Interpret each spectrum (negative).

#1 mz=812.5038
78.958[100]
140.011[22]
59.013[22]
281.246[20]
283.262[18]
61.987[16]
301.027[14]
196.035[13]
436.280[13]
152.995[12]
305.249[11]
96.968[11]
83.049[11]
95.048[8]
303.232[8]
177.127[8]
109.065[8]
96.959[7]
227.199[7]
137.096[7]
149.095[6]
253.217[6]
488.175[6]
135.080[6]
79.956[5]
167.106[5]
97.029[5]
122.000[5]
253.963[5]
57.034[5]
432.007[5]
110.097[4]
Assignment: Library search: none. Formula: undetermined.

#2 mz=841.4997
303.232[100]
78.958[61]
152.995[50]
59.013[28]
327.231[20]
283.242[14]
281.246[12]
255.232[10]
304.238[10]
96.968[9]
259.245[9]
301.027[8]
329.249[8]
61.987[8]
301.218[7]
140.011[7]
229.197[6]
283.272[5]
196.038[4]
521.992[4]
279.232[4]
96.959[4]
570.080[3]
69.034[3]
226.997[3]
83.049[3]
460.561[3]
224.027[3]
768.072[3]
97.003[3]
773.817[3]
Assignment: Ion formula probably C46H75NaO10P-.
Annotated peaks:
- 59.013 C2H3O2-
- 78.958 O3P-
- 96.968 H2O4P-
- 255.232 C16H31O2-
- 281.246 C18H33O2-
- 283.242 C21H31-
- 303.232 C20H31O2-
- 327.231 C22H31O2-

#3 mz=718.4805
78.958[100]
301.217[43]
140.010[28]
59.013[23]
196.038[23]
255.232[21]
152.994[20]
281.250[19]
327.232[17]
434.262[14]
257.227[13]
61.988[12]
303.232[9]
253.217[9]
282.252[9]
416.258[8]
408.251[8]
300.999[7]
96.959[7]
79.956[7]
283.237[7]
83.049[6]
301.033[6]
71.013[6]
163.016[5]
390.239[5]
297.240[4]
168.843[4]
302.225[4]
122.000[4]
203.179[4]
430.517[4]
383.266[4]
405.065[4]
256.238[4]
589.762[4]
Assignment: Ion formula probably C41H69NO7P-. Another ion of the same compound would help confirm this. Confidence 0.88.
Annotated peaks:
- 59.013 C2H3O2-
- 71.013 C3H3O2-
- 78.958 O3P-
- 122.000 C2H5NO3P-
- 140.010 C2H7NO4P-
- 163.016 C5H8O4P-
- 203.179 C15H23-
- 255.232 C16H31O2-
- 257.227 C19H29-
- 303.232 C20H31O2-
- 327.232 C22H31O2-
- 390.239 C19H37NO5P-
- 408.251 C26H34NO3-

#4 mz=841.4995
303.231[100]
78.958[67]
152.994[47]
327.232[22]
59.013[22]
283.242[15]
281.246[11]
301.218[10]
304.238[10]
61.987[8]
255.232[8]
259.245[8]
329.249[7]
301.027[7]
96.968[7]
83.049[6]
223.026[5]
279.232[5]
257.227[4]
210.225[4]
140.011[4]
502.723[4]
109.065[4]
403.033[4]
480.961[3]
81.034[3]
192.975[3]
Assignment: Ion formula probably C46H75NaO10P-.
Annotated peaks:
- 59.013 C2H3O2-
- 78.958 O3P-
- 96.968 H2O4P-
- 255.232 C16H31O2-
- 257.227 C19H29-
- 279.232 C18H31O2-
- 281.246 C18H33O2-
- 283.242 C21H31-
- 303.231 C20H31O2-

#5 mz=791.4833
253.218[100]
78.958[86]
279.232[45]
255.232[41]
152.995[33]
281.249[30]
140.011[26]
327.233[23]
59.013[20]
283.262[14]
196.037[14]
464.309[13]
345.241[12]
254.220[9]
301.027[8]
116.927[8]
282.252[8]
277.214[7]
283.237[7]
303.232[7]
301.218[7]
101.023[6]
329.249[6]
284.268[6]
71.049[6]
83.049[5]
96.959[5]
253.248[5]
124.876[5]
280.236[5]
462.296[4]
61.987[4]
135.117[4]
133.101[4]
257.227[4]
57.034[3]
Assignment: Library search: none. Formula: undetermined.

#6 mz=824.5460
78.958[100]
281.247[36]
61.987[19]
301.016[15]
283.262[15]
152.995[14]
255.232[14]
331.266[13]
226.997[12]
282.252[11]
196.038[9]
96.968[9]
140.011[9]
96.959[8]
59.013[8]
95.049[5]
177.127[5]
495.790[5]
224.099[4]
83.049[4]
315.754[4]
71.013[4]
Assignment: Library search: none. Formula: undetermined.

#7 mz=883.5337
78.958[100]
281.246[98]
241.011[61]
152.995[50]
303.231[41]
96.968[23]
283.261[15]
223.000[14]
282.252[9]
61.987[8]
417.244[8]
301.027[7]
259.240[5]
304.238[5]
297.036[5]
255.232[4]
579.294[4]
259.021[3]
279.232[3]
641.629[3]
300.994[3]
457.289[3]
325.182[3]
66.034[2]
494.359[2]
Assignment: Probably PI 36:2, C45H83O13P, as [M+Na-2H]-. Another ion of the same compound would help confirm this. Confidence 0.78.
Annotated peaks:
- 78.958 O3P-
- 96.968 H2O4P-
- 259.240 C19H31-
- 281.246 C18H33O2-
- 283.261 C18H35O2-
- 303.231 C20H31O2-
- 417.244 C19H38NaO8-

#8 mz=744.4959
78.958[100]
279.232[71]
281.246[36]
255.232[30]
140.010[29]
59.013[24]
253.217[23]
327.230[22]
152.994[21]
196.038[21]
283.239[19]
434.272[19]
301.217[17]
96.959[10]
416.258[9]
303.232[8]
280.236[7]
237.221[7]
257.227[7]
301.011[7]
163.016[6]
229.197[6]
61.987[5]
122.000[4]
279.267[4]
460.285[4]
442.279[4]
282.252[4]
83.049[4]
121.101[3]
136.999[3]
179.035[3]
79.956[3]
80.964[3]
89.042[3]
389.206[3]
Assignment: A weak lead: PE 38:6, C43H74NO8P, [M-H-H2O]-. Another ion of the same compound would help confirm this. Confidence 0.51.
Annotated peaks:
- 59.013 C2H3O2-
- 78.958 O3P-
- 122.000 C2H5NO3P-
- 140.010 C2H7NO4P-
- 163.016 C5H8O4P-
- 237.221 C16H29O-
- 255.232 C16H31O2-
- 257.227 C19H29-
- 279.232 C18H31O2-
- 279.267 C19H35O-
- 281.246 C18H33O2-
- 303.232 C20H31O2-
- 327.230 C22H31O2-

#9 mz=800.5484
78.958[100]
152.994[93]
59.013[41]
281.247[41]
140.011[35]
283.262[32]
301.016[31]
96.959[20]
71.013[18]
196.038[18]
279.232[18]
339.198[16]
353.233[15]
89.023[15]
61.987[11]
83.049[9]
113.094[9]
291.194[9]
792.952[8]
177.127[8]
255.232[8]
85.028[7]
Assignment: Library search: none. Formula: undetermined.

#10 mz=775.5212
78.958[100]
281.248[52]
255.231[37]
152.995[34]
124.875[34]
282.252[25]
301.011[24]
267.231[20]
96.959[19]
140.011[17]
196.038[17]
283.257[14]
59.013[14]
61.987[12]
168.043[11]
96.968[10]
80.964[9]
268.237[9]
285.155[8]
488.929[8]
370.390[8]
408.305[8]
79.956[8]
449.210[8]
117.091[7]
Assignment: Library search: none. Formula: undetermined.

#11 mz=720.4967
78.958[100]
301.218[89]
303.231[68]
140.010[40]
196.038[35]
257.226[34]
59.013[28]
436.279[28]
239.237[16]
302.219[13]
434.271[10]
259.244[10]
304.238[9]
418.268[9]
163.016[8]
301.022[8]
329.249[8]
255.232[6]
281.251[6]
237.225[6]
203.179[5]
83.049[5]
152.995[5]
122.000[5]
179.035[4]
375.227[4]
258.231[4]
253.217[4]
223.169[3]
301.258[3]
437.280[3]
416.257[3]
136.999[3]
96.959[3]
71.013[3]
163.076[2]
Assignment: Probably PE O-36:6, C41H72NO7P, as [M-H]-. This scan alone may not settle the call. Confidence 0.75.
Annotated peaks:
- 59.013 C2H3O2-
- 78.958 O3P-
- 83.049 C5H7O-
- 122.000 C2H5NO3P-
- 140.010 C2H7NO4P-
- 163.016 C5H8O4P-
- 203.179 C15H23-
- 239.237 C16H31O-
- 255.232 C16H31O2-
- 257.226 C19H29-
- 303.231 C20H31O2-
- 418.268 C21H41NO5P-
- 436.279 C21H43NO6P-

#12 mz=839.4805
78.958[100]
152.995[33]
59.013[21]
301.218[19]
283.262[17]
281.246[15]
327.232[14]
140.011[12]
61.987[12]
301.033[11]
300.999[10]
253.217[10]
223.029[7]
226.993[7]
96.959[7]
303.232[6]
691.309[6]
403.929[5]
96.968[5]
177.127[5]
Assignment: Ion formula probably C46H73NaO10P-. Likely class: Glycerophospholipids. Another ion of the same compound would help confirm this. Confidence 0.84.
Annotated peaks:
- 59.013 C2H3O2-
- 78.958 O3P-
- 96.968 H2O4P-
- 140.011 C6H4O4-•
- 177.127 C12H17O-
- 281.246 C18H33O2-
- 283.262 C18H35O2-
- 301.033 C15H9O7-
- 303.232 C20H31O2-
- 327.232 C22H31O2-

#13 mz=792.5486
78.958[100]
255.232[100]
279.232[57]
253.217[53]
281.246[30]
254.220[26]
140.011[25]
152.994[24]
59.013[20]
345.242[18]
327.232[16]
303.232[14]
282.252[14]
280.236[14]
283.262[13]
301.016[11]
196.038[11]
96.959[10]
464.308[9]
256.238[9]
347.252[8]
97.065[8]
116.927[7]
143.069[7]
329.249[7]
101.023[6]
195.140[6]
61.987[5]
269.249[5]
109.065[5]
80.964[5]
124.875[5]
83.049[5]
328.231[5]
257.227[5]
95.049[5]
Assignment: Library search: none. Formula: undetermined.

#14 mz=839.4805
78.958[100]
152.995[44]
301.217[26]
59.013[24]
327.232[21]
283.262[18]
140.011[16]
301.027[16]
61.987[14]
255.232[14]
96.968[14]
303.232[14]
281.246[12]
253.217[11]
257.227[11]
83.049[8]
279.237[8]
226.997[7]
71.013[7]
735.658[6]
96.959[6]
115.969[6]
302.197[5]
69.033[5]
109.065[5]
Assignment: Ion formula probably C46H73NaO10P-. Likely class: Glycerophospholipids. Another ion of the same compound would help confirm this. Confidence 0.84.
Annotated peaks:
- 59.013 C2H3O2-
- 69.033 C4H5O-
- 71.013 C3H3O2-
- 78.958 O3P-
- 83.049 C5H7O-
- 96.968 H2O4P-
- 109.065 C7H9O-
- 140.011 C6H4O4-•
- 255.232 C16H31O2-
- 257.227 C19H29-
- 281.246 C18H33O2-
- 283.262 C18H35O2-
- 303.232 C20H31O2-
- 327.232 C22H31O2-

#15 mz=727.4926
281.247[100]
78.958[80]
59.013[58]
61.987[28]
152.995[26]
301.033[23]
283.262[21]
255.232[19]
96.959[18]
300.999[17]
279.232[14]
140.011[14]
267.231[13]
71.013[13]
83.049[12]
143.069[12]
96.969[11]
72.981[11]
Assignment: Ion formula probably C40H72O9P-. Another ion of the same compound would help confirm this. Confidence 0.80.
Annotated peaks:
- 59.013 C2H3O2-
- 71.013 C3H3O2-
- 78.958 O3P-
- 96.969 H2O4P-
- 140.011 C6H4O4-•
- 255.232 C16H31O2-
- 267.231 C17H31O2-
- 279.232 C18H31O2-
- 281.247 C18H33O2-
- 283.262 C18H35O2-

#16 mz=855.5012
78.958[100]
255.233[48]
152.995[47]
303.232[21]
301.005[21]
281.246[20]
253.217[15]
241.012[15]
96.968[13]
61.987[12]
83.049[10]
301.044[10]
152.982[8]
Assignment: Ion formula probably C43H77NaO13P-. Likely class: Glycerophospholipids. Another ion of the same compound would help confirm this. Confidence 0.89.
Annotated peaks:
- 78.958 O3P-
- 96.968 H2O4P-
- 281.246 C18H33O2-
- 301.044 C10H15NaO7P-
- 303.232 C20H31O2-

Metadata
Study organism: Rattus norvegicus
MS platform: Thermo Q Exactive HF-X Orbitrap
Sample: method: negative ion mode, reversed phase HSS T3; chromatography: Reversed phase; ACQUITY UPLC HSS T3 (100 x 2.1mm,1.8um); material: Rat H9C2 cell line
Study: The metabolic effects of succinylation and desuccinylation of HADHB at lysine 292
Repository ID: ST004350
